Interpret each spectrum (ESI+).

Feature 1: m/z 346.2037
55.995 | 7
70.911 | 6
82.885 | 7
95.882 | 8
97.100 | 7 (C7H13+)
128.070 | 13 (C6H10NO2+)
158.063 | 19 (C7H12NOS+)
163.893 | 7
176.073 | 50 (C7H14NO2S+)
194.084 | 63 (C7H16NO3S+)
232.932 | 7
255.271 | 8
271.262 | 7
298.201 | 32 (C16H28NO4+ loss of CH4S)
316.918 | 8
328.193 | 17 (C17H30NO3S+ loss of H2O)
346.206 | 100 (C17H32NO4S+ (precursor))
Which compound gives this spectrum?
Ion formula probably C17H32NO4S+. This scan alone may not settle the call. Retention time: 440 s.

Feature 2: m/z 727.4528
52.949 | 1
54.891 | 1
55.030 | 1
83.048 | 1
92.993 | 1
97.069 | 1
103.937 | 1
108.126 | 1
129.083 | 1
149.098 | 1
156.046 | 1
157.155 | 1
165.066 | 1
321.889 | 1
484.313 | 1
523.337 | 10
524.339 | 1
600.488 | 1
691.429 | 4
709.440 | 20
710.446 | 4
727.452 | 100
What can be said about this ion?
Neutral losses: H2O to 709.440, 2 H2O to 691.429. Formula candidates: C41H63N2O9+ (53% of fragment height). Retention time: 450 s.

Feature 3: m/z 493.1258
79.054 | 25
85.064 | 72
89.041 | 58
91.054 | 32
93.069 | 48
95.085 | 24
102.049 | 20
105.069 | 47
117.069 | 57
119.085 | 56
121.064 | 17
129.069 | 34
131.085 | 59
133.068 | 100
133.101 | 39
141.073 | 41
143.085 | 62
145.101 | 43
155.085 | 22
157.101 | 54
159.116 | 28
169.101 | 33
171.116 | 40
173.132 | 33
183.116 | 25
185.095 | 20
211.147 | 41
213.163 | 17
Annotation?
Fragments with one fitting formula: 173.132 C13H17+, 171.116 C13H15+, 169.101 C13H13+, 159.116 C12H15+, 157.101 C12H13+, 155.085 C12H11+, 145.101 C11H13+, 143.085 C11H11+, 133.101 C10H13+, 131.085 C10H11+, 129.069 C10H9+, 121.064 C8H9O+, 119.085 C9H11+, 117.069 C9H9+, 105.069 C8H9+, 95.085 C7H11+, 93.069 C7H9+, 91.054 C7H7+, 85.064 C5H9O+, 79.054 C6H7+. Possible markers: 91.054 (benzyl or tropylium). Retention time: 452 s.

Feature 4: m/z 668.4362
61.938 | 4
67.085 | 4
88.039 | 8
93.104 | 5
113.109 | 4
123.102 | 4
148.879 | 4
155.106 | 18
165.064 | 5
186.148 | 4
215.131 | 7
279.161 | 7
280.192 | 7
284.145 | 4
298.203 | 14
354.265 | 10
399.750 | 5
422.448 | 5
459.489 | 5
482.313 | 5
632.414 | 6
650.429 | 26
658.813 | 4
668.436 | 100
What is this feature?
Ion formula probably C36H62NO10+. This scan alone may not settle the call. Retention time: 453 s.

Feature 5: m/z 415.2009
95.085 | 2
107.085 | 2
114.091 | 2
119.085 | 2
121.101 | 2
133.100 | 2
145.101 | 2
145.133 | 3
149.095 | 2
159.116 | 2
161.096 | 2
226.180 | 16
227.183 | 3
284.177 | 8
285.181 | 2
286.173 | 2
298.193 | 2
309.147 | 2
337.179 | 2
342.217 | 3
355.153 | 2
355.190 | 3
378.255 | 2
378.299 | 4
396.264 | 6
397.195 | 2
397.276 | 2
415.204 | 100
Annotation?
Fragments with one fitting formula: 159.116 C12H15+, 149.095 C10H13O+, 145.133 C7H17N2O+, 145.101 C11H13+, 133.100 C10H13+, 121.101 C9H13+, 119.085 C9H11+, 114.091 C6H12NO+, 107.085 C8H11+, 95.085 C7H11+. Retention time: 456 s.

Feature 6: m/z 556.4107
156.101 | 4 (C8H14NO2+)
157.105 | 3
238.180 | 2
239.183 | 2
240.158 | 1
284.221 | 2
285.226 | 2
294.206 | 2
295.211 | 1
296.213 | 2
312.216 | 7 (C17H30NO4+)
313.219 | 11
314.221 | 9 (C19H28N3O+)
445.351 | 1
446.353 | 3
452.380 | 2
464.362 | 6 (C30H46N3O+ loss of C3H8O3)
481.369 | 3
482.373 | 7 (C30H48N3O2+ loss of C3H6O2)
502.378 | 4 (C33H48N3O+ loss of 3 H2O)
519.387 | 2
520.388 | 26 (C33H50N3O2+ loss of 2 H2O)
537.399 | 3
538.333 | 2
538.399 | 45 (C33H52N3O3+ loss of H2O)
556.410 | 100 (C33H54N3O4+ (precursor))
What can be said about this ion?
Ion formula probably C33H54N3O4+. Retention time: 446 s.

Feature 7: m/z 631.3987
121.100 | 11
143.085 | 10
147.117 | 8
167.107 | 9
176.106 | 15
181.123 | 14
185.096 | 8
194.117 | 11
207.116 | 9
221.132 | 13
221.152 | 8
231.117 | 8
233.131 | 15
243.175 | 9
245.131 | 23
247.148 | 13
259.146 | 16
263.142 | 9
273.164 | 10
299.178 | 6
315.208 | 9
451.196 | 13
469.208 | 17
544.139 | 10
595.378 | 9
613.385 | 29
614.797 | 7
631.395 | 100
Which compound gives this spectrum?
Fragments with one fitting formula: 147.117 C11H15+, 143.085 C11H11+, 121.100 C9H13+. Retention time: 456 s.

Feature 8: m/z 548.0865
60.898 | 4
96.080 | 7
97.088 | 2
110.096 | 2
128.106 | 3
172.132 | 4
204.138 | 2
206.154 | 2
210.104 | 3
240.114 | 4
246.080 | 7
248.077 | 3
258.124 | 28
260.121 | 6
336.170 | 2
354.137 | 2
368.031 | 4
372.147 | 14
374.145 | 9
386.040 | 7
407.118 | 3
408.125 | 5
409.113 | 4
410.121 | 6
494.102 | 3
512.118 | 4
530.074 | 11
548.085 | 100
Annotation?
Neutral losses: H2O to 530.074. Fragments with one fitting formula: 172.132 C9H18NO2+, 128.106 C7H14NO+, 110.096 C7H12N+, 96.080 C6H10N+. Retention time: 464 s.

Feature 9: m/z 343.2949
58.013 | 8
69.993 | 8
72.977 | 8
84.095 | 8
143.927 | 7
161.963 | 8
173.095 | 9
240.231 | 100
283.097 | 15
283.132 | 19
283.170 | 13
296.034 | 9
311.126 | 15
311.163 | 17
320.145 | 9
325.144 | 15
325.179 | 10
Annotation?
Composition C19H39N2O3+; not identified further. This scan alone may not settle the call. Retention time: 458 s.

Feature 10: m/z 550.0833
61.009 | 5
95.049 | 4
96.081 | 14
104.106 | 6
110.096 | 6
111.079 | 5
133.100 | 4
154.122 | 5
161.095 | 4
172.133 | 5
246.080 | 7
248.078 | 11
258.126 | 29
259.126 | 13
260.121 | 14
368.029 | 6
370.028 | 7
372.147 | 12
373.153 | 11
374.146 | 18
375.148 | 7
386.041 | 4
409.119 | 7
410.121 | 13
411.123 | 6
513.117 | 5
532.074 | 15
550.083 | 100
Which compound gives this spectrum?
Fragments with one fitting formula: 154.122 C9H16NO+, 133.100 C10H13+, 110.096 C7H12N+, 104.106 C5H14NO+, 96.081 C6H10N+, 95.049 C6H7O+. Possible markers: 104.106 (choline). Retention time: 466 s.

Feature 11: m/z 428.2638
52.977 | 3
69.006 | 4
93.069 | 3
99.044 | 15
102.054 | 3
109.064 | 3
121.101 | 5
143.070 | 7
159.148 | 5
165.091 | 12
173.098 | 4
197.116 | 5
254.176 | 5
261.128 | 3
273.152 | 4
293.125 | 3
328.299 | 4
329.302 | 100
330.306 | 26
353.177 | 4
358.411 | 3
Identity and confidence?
Ion formula probably C22H38NO7+. This scan alone may not settle the call. Retention time: 464 s.

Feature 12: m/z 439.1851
243.113 | 6
311.138 | 4
323.138 | 21 (C19H19N2O3+)
337.153 | 8 (C20H21N2O3+)
347.138 | 5 (C21H19N2O3+ loss of C3H8O3)
361.154 | 15 (C22H21N2O3+ loss of C2H6O3)
365.148 | 100 (C21H21N2O4+ loss of C3H6O2)
379.163 | 6 (C22H23N2O4+ loss of C2H4O2)
389.148 | 6 (C23H21N2O4+ loss of CH6O2)
397.174 | 29 (C22H25N2O5+ loss of C2H2O)
407.159 | 7 (C23H23N2O5+ loss of CH4O)
421.171 | 7
Identity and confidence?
Ion C24H27N2O6+, likely [M+H]+ of C24H26N2O6; structure open. Retention time: 454 s.

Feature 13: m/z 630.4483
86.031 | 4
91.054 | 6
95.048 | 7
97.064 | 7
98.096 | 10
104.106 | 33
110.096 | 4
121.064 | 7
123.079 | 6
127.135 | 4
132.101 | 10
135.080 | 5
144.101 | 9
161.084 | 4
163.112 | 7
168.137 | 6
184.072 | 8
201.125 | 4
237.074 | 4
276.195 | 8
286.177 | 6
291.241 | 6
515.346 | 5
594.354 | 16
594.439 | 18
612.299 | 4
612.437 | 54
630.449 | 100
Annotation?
Neutral losses: H2O to 612.437. Fragments with one fitting formula: 144.101 C7H14NO2+, 135.080 C9H11O+, 132.101 C6H14NO2+, 121.064 C8H9O+, 110.096 C7H12N+, 104.106 C5H14NO+, 97.064 C6H9O+, 95.048 C6H7O+. Possible markers: 104.106 (choline). Retention time: 463 s.

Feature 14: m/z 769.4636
105.107 | 1
169.978 | 1
498.939 | 1
564.272 | 1
576.464 | 1
621.570 | 1
673.426 | 3
691.431 | 10 (C44H60NaO5+ loss of C2H6O3)
692.443 | 2
709.440 | 34 (C44H62NaO6+ loss of C2H4O2)
710.445 | 8
751.452 | 7 (C46H64NaO7+ loss of H2O)
752.462 | 2
769.462 | 100 (C46H66NaO8+ (precursor))
Annotation?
Ion formula probably C46H66NaO8+. This scan alone may not settle the call. Retention time: 467 s.

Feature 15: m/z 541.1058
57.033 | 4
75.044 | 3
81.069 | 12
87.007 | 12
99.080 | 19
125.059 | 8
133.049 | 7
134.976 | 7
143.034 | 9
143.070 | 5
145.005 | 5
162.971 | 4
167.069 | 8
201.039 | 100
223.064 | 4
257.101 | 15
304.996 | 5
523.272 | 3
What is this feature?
Fragments with one fitting formula: 143.034 C6H7O4+, 133.049 C5H9O4+, 125.059 C7H9O2+, 99.080 C6H11O+, 87.007 C3H3O3+, 81.069 C6H9+. Retention time: 450 s.

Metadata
Source given for the study: environmental samples
Instrument: LTQ Orbitrap Elite
Study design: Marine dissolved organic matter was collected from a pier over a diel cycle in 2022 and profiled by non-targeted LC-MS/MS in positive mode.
Sample: extract: PPL solid-phase extraction; method: positive mode DDA LC-MS/MS, LTQ Orbitrap Elite; material: seawater dissolved organic matter; setting: coastal pier, diel sampling
Project: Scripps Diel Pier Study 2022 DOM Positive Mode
Keywords: DOM, Non-targeted LC-MS/MS, marine, diel
Accession: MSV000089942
